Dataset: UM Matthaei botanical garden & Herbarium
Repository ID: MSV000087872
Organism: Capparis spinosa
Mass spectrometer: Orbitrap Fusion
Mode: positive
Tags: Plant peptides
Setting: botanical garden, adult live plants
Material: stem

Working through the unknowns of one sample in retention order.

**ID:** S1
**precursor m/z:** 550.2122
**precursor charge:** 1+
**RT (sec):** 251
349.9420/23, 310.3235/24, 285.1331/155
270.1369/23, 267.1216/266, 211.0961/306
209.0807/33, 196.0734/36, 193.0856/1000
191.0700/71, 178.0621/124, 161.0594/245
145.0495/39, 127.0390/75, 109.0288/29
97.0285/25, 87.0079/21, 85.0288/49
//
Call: Best ion formula, uncertain: C23H36NO14+. (p = 0.82)

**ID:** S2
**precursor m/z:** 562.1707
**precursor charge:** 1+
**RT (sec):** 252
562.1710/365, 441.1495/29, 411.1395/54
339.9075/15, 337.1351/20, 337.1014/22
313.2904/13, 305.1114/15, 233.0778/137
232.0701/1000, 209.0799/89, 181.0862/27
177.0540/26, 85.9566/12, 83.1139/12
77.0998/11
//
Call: Main product ions: 411.1395 C21H24NaO7+, 233.0778 C11H14NaO4+, 209.0799 C11H13O4+. C25H33NNaO10S+; most likely C25H33NO10S as [M+Na]+. No structure assigned. (p = 0.80).
Possible structures for C25H33NO10S [M+Na]+ (probability): 0.15 COc1cc(C(SCC(N)C(=O)O)C(CO)Oc2c(OC)cc(C=CCO)cc2OC)cc(OC)c1O (in silico) | 0.85 none of these

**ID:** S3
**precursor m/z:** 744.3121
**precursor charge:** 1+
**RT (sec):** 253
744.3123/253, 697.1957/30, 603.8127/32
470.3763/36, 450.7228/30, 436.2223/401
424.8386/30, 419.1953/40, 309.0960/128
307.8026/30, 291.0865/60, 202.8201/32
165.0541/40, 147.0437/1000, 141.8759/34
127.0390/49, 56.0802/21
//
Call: Best ion formula, uncertain: C40H46N3O11+. (p = 0.79)

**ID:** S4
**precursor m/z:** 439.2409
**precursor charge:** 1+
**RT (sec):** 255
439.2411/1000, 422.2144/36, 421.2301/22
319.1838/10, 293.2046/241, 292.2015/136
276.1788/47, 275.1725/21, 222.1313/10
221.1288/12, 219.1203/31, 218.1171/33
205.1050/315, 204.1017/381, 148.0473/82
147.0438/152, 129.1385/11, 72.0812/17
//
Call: [M+H]+ of C25H31N3O4; a weak lead is Dicoumaroyl Spermidine, O=C(C=Cc1ccc(O)cc1)NCCCCNCCCNC(=O)C=Cc1ccc(O)cc1 or something close to it. The selected precursor is its M+1 isotope peak. (p = 0.50)

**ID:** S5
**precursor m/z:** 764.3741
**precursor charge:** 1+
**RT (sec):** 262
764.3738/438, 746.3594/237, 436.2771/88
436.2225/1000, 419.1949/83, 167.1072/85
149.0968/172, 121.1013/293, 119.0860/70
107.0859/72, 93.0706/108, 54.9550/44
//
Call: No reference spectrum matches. No confident formula. Small ions: 167.1072 C10H15O2+, 121.1013 C9H13+, 107.0859 C8H11+.

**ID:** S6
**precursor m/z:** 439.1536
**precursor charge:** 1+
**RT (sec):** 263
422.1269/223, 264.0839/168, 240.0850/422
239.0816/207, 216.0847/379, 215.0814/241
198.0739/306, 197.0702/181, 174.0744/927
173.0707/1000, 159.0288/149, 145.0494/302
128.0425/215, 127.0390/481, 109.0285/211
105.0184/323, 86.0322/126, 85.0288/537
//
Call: C19H24N3O9+; most likely C19H20N2O9 as [M+NH4]+. No structure assigned. The selected precursor is its M+1 isotope peak. (p = 0.93)

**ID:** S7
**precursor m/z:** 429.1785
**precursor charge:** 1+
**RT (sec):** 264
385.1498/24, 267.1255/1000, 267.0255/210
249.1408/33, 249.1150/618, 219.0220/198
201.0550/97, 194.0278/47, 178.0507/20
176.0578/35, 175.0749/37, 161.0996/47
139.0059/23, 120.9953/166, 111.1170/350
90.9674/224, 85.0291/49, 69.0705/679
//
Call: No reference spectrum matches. No confident formula. Losses from the precursor: C6H10O5 to 267.1255, C6H12O6 to 249.1150. Small ions: 111.1170 C8H15+, 69.0705 C5H9+.

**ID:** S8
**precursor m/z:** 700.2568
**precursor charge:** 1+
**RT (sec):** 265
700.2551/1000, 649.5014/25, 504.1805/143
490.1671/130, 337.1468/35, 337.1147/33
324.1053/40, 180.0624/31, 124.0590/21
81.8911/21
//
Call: Best ion formula, uncertain: C33H43NNaO14+. This ion alone may not settle the call. (p = 0.50)
